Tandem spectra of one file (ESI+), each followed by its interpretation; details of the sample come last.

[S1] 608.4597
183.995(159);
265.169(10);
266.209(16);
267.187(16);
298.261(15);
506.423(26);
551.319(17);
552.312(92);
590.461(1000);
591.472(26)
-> Ion formula probably C32H67NO7P+. Much of the strong signal is not assigned to this ion. Retention 33.5 min.

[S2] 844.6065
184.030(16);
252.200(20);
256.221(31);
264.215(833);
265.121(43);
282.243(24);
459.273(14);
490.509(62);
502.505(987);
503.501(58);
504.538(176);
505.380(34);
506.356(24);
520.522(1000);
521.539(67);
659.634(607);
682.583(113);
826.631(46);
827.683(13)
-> Composition C46H86NO12+; not identified further. A better scan would help confirm this. Estimated probability 0.96. Retention 33.7 min.
Annotated peaks: 264.215 C13H30NO4+; 265.121 C18H17O2+; 682.583 C45H78O4+•

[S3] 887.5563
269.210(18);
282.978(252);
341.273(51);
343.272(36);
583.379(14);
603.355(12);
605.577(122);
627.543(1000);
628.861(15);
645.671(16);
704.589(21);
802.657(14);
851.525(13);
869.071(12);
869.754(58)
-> Tentatively the lipid PI 38:4 (C47H83O13P, [M+H]+). A better scan would help confirm this. Estimated probability 0.69. Retention 33.7 min.

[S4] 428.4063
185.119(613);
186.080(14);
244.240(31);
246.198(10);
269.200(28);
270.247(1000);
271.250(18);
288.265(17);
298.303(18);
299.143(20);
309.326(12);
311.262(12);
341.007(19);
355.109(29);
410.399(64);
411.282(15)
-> Ion formula probably C26H54NO3+. A better scan would help confirm this. Retention 33.8 min.

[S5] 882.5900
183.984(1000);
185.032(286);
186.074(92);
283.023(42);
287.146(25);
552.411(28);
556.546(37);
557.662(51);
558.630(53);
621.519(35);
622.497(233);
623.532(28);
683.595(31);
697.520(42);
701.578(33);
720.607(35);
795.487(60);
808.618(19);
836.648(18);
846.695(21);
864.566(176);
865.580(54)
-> Ion formula probably C52H85NO8P+. A better scan would help confirm this. Much of the strong signal is not assigned to this ion. Retention 33.8 min.

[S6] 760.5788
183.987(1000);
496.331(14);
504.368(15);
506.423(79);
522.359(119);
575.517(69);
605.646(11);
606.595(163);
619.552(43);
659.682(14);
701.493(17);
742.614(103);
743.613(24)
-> Ion formula probably C42H83NO8P+. Retention 33.9 min.

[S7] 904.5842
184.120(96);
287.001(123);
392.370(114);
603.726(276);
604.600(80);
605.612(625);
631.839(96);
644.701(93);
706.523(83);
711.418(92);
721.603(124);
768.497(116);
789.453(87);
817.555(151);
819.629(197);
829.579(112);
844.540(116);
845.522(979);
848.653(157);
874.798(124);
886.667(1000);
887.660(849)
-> Ion formula probably C47H87NO13P+. Retention 34.0 min.

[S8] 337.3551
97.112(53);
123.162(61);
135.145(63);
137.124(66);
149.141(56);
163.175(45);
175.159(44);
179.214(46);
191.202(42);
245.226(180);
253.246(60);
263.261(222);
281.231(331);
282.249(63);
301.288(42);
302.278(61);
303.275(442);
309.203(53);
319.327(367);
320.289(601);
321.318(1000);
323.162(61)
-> Ion formula probably C22H45N2+. Much of the strong signal is not assigned to this ion. Retention 34.1 min.

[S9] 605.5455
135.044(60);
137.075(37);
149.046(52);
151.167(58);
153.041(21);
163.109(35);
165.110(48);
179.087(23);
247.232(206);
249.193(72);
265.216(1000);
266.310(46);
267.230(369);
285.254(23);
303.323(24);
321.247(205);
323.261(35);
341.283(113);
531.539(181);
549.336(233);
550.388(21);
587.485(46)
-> Ion formula probably C39H73O4+. Retention 34.4 min.

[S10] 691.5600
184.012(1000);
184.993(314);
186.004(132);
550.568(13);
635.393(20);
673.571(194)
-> Ion formula probably C38H78N2O6P+. The selected precursor is its M+2 isotope peak. Estimated probability 0.55. Retention 34.4 min.

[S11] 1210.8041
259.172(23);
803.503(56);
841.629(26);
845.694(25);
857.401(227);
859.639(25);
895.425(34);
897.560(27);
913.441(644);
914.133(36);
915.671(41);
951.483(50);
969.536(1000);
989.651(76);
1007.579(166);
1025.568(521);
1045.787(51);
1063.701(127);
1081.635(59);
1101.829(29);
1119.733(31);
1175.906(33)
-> Ion formula probably C61H109N11NaO12+. Retention 34.5 min.

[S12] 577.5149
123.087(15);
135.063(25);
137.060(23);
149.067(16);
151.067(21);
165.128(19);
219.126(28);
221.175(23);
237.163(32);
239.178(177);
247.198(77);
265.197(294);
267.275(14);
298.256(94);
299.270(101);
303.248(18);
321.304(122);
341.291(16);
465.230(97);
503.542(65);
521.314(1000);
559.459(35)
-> Ion formula probably C37H69O4+. A better scan would help confirm this. Retention 34.7 min.

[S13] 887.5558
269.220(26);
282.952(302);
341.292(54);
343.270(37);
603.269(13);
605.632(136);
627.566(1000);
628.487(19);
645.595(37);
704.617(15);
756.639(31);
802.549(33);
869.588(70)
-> C45H85NaO13P+; most likely C45H85O13P as [M+Na]+. No structure assigned. Likely class: Glycerophospholipids. A better scan would help confirm this. Estimated probability 0.91. Retention 34.7 min.

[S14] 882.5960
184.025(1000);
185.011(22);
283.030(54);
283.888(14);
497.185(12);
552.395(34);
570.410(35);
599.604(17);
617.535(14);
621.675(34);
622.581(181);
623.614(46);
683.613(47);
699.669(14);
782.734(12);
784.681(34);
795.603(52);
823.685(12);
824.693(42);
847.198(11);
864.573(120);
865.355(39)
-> Ion formula probably C52H85NO8P+. A better scan would help confirm this. Retention 34.8 min.

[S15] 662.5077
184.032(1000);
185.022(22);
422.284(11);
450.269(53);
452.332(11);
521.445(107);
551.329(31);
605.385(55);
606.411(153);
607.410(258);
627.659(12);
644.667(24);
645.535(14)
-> Ion formula probably C36H73NO7P+. A better scan would help confirm this. Retention 34.9 min.

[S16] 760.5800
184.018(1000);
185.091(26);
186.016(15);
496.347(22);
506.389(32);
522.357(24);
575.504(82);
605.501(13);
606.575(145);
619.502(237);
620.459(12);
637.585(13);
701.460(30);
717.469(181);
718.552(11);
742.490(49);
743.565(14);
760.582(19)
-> Ion formula probably C42H83NO8P+. A better scan would help confirm this. Much of the strong signal is not assigned to this ion. Retention 35.0 min.

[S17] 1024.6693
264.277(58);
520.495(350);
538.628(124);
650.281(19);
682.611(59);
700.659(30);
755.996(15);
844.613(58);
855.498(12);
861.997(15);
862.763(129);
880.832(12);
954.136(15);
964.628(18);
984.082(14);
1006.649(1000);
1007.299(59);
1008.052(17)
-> Ion formula probably C52H98NO18+. A better scan would help confirm this. Retention 35.2 min.

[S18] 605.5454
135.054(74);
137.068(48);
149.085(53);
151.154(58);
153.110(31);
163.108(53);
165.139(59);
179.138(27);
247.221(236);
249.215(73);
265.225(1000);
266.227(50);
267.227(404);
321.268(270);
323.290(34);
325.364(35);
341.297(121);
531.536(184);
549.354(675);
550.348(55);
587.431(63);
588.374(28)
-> Composition C39H73O4+; not identified further. A better scan would help confirm this. Retention 35.5 min.

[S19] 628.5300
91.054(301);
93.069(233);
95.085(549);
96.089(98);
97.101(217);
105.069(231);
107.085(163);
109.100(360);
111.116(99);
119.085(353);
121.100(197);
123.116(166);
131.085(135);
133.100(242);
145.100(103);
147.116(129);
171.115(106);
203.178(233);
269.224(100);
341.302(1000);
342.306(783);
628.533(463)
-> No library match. No confident formula. By mass alone: 171.115 C13H15+, 147.116 C11H15+, 145.100 C11H13+, 133.100 C10H13+, 131.085 C10H11+, 123.116 C9H15+, 121.100 C9H13+, 119.085 C9H11+, 111.116 C8H15+, 109.100 C8H13+, 107.085 C8H11+, 105.069 C8H9+, 97.101 C7H13+, 95.085 C7H11+, 93.069 C7H9+, 91.054 C7H7+. Often a marker: 91.054 (benzyl or tropylium); isomers are possible. Retention 35.6 min.

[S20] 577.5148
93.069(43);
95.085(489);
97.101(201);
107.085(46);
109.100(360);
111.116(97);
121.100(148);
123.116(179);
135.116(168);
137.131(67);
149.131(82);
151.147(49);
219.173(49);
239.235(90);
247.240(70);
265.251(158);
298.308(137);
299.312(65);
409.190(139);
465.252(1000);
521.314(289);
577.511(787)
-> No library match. No confident formula. By mass alone: 149.131 C11H17+, 137.131 C10H17+, 135.116 C10H15+, 123.116 C9H15+, 121.100 C9H13+, 111.116 C8H15+, 109.100 C8H13+, 97.101 C7H13+, 95.085 C7H11+. Retention 35.7 min.

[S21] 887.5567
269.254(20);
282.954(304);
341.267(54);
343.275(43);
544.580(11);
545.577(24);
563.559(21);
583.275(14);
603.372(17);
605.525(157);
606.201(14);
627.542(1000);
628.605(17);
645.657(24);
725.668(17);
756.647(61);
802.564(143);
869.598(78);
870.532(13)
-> C47H84O13P+; most likely C47H83O13P as [M+H]+. No structure assigned. Estimated probability 0.80. Retention 35.8 min.
Annotated peaks: 341.267 C20H37O4+; 627.542 C38H76O4P+; 802.564 C44H83O10P+•

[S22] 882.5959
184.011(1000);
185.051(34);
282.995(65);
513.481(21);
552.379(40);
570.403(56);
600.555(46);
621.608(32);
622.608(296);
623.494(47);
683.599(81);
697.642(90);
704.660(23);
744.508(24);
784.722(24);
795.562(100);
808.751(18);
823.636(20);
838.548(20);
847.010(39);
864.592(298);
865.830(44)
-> Ion formula probably C52H85NO8P+. A better scan would help confirm this. Estimated probability 0.73. Retention 35.9 min.
Annotated peaks: 552.379 C31H55NO5P+; 570.403 C35H57NO3P+; 623.494 C34H72O7P+; 795.562 C49H80O6P+

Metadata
Sample origin: Homo sapiens
MS platform: LTQ Orbitrap Velos
Preparation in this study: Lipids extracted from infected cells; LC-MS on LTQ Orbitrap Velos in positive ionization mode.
Sample: treatment: icSARS-CoV delta ORF6 mutant infection; strain: 2B4; time: 12 h post-infection; method: lipidomics, positive ionization, LTQ Orbitrap Velos; material: cells; dose: MOI 5
Title: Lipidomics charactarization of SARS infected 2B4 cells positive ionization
